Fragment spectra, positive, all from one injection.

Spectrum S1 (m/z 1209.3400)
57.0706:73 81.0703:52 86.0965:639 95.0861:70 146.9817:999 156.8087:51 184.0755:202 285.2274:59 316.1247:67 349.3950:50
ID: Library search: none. No formula scored well. Small ions: 95.0861 C7H11+, 86.0965 C5H12N+, 81.0703 C6H9+, 57.0706 C4H9+. RT 434 s.

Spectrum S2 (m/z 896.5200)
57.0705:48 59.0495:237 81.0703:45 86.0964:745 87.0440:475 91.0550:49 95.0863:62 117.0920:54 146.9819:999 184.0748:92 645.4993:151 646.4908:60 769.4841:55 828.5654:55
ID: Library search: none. No formula scored well. Small ions: 95.0863 C7H11+, 87.0440 C4H7O2+, 86.0964 C5H12N+, 59.0495 C3H7O+. RT 401 s.

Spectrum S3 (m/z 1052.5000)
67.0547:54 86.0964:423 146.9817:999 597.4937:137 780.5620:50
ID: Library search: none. No formula scored well. Small ions: 86.0964 C5H12N+, 67.0547 C5H7+. Often a marker: 86.0964 (leucine or isoleucine immonium); isomers are possible. RT 444 s.

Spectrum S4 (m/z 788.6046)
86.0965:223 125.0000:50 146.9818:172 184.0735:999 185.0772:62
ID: Tentative composition C44H85NO8P+. The selected precursor is its M+2 isotope peak. RT 416 s.

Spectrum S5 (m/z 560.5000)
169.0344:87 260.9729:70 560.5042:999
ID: Ion formula C34H67NNaO3+; adduct and structure open. Another ion of the same compound would help confirm this. RT 419 s.

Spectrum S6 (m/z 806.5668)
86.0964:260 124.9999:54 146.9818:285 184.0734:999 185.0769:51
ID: Tentative composition C44H82NNaO8P+. Likely class: Glycerophospholipids. RT 405 s.
Peaks:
  86.0964 C5H12N+
  146.9818 C2H5NaO4P+

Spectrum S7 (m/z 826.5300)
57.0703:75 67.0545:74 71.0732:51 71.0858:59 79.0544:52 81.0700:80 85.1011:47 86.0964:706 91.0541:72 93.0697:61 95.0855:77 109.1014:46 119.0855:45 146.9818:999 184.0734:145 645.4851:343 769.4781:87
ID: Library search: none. No formula scored well. Small ions: 95.0855 C7H11+, 93.0697 C7H9+, 91.0541 C7H7+, 86.0964 C5H12N+, 81.0700 C6H9+, 79.0544 C6H7+, 71.0858 C5H11+, 67.0545 C5H7+, 57.0703 C4H9+. RT 408 s.

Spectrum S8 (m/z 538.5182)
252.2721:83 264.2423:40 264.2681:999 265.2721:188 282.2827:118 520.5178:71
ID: Likely formula C34H67NO3 ([M+H]+, ion C34H68NO3+). This scan alone may not settle the call. RT 419 s.
Peaks:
  264.2681 C18H34N+
Structure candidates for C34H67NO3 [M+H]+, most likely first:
  2-(hexadecanoylamino)ethyl hexadecanoate, CCCCCCCCCCCCCCCC(=O)NCCOC(=O)CCCCCCCCCCCCCCC, p=20%
  N-hexadecanoyl-N-(2-hydroxyethyl)hexadecanamide, CCCCCCCCCCCCCCCC(=O)N(CCO)C(=O)CCCCCCCCCCCCCCC, p=5%
  not listed, p=75%

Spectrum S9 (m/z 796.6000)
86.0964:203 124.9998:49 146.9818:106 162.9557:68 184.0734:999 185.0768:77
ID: A weak lead: PC O-38:5, C46H84NO7P, [M+H]+. The selected precursor is its M+2 isotope peak. RT 407 s.

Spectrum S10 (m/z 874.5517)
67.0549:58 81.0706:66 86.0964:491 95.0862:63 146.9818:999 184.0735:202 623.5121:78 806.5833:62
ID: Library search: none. No formula scored well. Small ions: 95.0862 C7H11+, 86.0964 C5H12N+, 81.0706 C6H9+, 67.0549 C5H7+. RT 435 s.

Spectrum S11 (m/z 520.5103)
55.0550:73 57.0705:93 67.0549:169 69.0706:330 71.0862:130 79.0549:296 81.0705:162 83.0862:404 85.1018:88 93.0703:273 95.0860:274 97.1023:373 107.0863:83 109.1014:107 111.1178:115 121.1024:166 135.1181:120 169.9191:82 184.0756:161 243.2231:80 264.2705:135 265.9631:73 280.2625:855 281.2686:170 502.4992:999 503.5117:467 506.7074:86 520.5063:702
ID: Ion formula C34H66NO2+; adduct and structure open. This scan alone may not settle the call. RT 396 s.
Peaks:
  55.0550 C4H7+
  57.0705 C4H9+
  67.0549 C5H7+
  69.0706 C5H9+
  71.0862 C5H11+
  79.0549 C6H7+
  81.0705 C6H9+
  83.0862 C6H11+
  85.1018 C6H13+
  93.0703 C7H9+
  95.0860 C7H11+
  107.0863 C8H11+
  109.1014 C8H13+
  111.1178 C8H15+
  280.2625 C18H34NO+
  502.4992 C34H64NO+ loss of H2O
  520.5063 C34H66NO2+ (precursor)

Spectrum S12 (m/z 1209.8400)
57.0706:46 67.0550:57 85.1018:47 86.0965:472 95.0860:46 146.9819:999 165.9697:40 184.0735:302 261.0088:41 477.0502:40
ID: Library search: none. No formula scored well. Small ions: 86.0965 C5H12N+, 67.0550 C5H7+. RT 400 s.

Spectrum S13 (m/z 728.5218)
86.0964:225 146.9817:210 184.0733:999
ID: Tentative composition C38H76NNaO8P+. Likely class: Glycerophospholipids. RT 410 s.
Peaks:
  86.0964 C5H12N+
  146.9817 C2H5NaO4P+

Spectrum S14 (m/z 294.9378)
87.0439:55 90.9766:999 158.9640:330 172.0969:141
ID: Reads as inorganic or metal-containing ion. RT 405 s.

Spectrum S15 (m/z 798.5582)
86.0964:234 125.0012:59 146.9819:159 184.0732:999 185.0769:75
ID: Likely formula C44H80NO9P ([M+H]+, ion C44H81NO9P+). This scan alone may not settle the call. RT 426 s.
Peaks:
  86.0964 C5H12N+
  184.0732 C5H15NO4P+

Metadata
Sample origin: Homo sapiens
Acquired on: Q Exactive
Preparation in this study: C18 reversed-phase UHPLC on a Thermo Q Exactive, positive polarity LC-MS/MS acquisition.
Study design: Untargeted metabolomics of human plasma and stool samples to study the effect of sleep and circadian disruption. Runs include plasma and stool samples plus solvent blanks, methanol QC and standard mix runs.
Method: C18 RP-UHPLC, positive mode, Q Exactive
Material: blood plasma
Dataset: ONR HumanStudy
